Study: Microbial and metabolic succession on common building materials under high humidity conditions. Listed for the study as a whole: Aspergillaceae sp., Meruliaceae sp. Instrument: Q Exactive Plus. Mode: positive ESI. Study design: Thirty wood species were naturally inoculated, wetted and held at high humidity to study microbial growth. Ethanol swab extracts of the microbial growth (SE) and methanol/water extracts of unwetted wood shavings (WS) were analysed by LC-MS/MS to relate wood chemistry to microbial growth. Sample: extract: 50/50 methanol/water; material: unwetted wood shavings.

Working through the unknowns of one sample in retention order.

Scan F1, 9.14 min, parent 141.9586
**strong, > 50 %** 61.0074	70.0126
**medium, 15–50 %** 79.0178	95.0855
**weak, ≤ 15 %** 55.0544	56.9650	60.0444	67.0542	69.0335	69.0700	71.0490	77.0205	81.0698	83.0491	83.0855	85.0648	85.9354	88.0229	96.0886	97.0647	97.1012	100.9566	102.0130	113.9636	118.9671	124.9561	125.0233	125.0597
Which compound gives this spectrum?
Unknown.

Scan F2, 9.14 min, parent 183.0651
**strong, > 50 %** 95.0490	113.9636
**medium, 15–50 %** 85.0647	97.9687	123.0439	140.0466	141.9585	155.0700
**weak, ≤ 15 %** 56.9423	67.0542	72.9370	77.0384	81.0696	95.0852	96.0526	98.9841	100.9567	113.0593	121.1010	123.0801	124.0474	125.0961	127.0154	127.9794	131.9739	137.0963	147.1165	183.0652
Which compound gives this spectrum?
Likely formula C9H10O4 ([M+H]+, ion C9H11O4+). Much of the strong signal is not assigned to this ion.

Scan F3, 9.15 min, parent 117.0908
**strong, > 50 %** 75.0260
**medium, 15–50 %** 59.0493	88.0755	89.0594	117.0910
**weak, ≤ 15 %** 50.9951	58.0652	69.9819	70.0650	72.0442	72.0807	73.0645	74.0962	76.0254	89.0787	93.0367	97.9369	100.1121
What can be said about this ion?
Mass differences fit C2H4 to 89.0594. Small ions: 89.0594 C4H9O2+, 88.0755 C4H10NO+, 72.0807 C4H10N+, 70.0650 C4H8N+, 59.0493 C3H7O+.

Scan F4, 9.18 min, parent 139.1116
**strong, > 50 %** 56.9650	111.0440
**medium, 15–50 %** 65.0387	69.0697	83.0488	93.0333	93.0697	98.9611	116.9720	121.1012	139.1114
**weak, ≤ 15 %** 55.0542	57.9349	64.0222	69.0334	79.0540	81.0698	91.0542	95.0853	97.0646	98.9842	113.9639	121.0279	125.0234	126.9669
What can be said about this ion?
Ion formula C9H15O+; adduct and structure open. Much of the strong signal is not assigned to this ion.

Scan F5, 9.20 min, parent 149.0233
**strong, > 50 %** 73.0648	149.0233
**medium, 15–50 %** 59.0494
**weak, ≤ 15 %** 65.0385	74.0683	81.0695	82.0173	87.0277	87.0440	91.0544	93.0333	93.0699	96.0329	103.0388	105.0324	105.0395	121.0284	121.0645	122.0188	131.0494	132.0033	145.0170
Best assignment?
Ion formula C8H5O3+; adduct and structure open. Possibly formed in the source.

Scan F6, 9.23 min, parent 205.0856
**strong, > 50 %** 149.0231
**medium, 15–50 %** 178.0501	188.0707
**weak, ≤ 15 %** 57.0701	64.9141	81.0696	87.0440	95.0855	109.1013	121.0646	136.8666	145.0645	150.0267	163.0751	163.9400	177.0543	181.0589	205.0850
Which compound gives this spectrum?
[M+H-H2O]+ of C12H14O4; best candidate, uncertain: Monobutyl phthalate, CCCCOC(=O)c1ccccc1C(=O)O. Confidence 0.51.
Candidates for C12H14O4 [M+H-H2O]+, with the chance of each: Monobutyl phthalate, CCCCOC(=O)c1ccccc1C(=O)O: 0.51 | none of these: 0.49
Annotated peaks: 205.0850 precursor | 177.0543 C10H9O3+ loss of C2H4 | 149.0231 C8H5O3+ loss of C4H8 | 145.0645 C10H9O+ loss of C2H4O2 | 121.0646 C8H9O+ loss of C4H4O2 | 87.0440 C4H7O2+ | 57.0701 C4H9+

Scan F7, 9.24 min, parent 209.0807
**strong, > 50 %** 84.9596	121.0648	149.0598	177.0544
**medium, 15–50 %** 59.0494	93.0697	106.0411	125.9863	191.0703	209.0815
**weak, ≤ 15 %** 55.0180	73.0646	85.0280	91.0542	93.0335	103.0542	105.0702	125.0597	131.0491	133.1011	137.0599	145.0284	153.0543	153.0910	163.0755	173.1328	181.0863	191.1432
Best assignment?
Ion formula C11H13O4+; adduct and structure open. Possibly formed in the source. Confidence 1.00.
Annotated peaks: 209.0815 precursor | 191.0703 C11H11O3+ loss of H2O | 181.0863 C10H13O3+ loss of CO | 177.0544 C10H9O3+ loss of CH4O | 163.0755 C10H11O2+ loss of CH2O2 | 153.0910 C9H13O2+ loss of C2O2 | 149.0598 C9H9O2+ loss of C2H4O2 | 145.0284 C9H5O2+ loss of C2H8O2 | 137.0599 C8H9O2+ loss of C3H4O2 | 131.0491 C9H7O+ loss of C2H6O3 | 125.0597 C7H9O2+ loss of C4H4O2 | 121.0648 C8H9O+ loss of C3H4O3 | 106.0411 C7H6O+• | 103.0542 C8H7+ | 93.0697 C7H9+ | 93.0335 C6H5O+ | 91.0542 C7H7+ | 73.0646 C4H9O+ | 59.0494 C3H7O+ | 55.0180 C3H3O+

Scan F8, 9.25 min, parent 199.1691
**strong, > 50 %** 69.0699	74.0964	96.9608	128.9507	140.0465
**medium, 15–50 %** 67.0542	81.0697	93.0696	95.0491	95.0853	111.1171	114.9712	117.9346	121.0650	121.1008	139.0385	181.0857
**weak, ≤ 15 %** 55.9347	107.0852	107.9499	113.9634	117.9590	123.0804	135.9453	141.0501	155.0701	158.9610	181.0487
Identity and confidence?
Likely formula C12H22O2 ([M+H]+, ion C12H23O2+). Much of the strong signal is not assigned to this ion.

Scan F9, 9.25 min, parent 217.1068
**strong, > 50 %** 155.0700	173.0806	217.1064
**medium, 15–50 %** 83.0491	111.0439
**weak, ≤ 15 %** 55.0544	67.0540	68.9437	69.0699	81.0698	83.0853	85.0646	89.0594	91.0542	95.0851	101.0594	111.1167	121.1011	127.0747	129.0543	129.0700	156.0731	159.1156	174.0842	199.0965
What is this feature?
[M+H]+ of C10H16O5; best candidate, uncertain: Lactone G (AA-DEG), O=C1CCCCC(=O)OCCOCCO1. Confidence 0.61.
Candidates for C10H16O5 [M+H]+, with the chance of each: Lactone G (AA-DEG), O=C1CCCCC(=O)OCCOCCO1: 0.61 | none of these: 0.39
Annotated peaks: 217.1064 precursor | 199.0965 C10H15O4+ loss of H2O | 173.0806 C8H13O4+ loss of C2H4O | 155.0700 C8H11O3+ loss of C2H6O2 | 111.1167 C8H15+ | 111.0439 C6H7O2+ | 101.0594 C5H9O2+ | 83.0491 C5H7O+ | 69.0699 C5H9+

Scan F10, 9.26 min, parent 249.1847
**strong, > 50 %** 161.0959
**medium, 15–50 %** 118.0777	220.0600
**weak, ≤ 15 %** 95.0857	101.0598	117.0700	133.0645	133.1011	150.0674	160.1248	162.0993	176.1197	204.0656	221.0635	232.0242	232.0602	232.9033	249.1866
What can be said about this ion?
Likely formula C16H24O2 ([M+H]+, ion C16H25O2+). Class: Organooxygen compounds. Confidence 0.88.
Annotated peaks: 249.1866 precursor | 161.0959 C11H13O+ loss of C5H12O | 118.0777 C9H10+•

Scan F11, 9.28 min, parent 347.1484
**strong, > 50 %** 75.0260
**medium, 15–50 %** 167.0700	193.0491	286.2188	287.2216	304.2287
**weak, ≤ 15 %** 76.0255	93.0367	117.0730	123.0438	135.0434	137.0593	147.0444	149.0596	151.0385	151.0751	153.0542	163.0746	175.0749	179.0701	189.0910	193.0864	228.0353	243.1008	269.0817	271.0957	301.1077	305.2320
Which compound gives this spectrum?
Likely formula C19H22O6 ([M+H]+, ion C19H23O6+). Much of the strong signal is not assigned to this ion.

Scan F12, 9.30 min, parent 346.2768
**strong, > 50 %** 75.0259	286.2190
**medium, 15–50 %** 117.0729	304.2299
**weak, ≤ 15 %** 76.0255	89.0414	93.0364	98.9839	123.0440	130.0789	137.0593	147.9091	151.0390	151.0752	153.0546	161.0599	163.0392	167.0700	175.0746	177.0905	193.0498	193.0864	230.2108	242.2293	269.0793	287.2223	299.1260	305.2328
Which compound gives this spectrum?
Tentative formulas, best first: C19H40NO2S+ 0.24. Mass differences fit C3H6 to 304.2299.

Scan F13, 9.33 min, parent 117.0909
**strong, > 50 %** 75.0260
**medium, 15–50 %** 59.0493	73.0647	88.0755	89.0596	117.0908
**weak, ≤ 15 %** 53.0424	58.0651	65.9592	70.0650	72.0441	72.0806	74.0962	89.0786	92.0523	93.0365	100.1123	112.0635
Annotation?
Best ion formula, uncertain: C6H13O2+.

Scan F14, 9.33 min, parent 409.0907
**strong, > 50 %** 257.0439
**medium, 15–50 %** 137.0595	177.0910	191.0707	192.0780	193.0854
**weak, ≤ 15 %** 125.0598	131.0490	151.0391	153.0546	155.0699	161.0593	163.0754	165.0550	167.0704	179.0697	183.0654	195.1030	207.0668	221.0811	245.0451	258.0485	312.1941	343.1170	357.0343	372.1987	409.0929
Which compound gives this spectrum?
Best ion formula, uncertain: C22H17O8+. Confidence 0.52.
Annotated peaks: 409.0929 precursor | 257.0439 C14H9O5+ | 245.0451 C13H9O5+ | 191.0707 C11H11O3+ | 161.0593 C10H9O2+ | 153.0546 C8H9O3+ | 137.0595 C8H9O2+

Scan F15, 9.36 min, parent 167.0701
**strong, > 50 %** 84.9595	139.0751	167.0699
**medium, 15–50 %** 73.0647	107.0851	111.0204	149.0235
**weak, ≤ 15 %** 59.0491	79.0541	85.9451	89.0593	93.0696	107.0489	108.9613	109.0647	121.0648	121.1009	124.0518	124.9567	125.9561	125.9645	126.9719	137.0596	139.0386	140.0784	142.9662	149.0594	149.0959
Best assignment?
Likely formula C9H10O3 ([M+H]+, ion C9H11O3+).

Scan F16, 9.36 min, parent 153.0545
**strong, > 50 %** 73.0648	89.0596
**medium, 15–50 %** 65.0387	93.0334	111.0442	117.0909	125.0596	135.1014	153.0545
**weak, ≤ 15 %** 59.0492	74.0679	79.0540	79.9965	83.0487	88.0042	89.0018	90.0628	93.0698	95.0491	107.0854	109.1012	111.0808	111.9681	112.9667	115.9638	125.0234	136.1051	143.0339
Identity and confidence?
Ion formula C8H9O3+; adduct and structure open. Possibly formed in the source.

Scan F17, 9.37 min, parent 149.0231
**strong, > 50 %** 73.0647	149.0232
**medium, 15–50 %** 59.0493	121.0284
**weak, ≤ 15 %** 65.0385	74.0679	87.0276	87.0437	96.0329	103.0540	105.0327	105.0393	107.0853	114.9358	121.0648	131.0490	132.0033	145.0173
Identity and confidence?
Best ion formula, uncertain: C8H5O3+. Possibly formed in the source.

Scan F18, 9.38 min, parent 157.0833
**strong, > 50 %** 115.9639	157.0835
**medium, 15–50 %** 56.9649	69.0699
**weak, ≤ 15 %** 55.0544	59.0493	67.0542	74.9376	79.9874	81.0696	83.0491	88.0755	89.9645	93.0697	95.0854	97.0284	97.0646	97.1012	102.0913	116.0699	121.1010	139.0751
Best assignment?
Ion formula C6H14NaO3+; adduct and structure open. This ion alone may not settle the call.

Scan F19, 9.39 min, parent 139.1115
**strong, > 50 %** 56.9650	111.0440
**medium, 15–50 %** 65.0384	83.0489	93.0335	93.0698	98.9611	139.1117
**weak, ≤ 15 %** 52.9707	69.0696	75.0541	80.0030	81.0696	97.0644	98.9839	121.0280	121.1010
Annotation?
Ion formula C9H15O+; adduct and structure open. Much of the strong signal is not assigned to this ion.
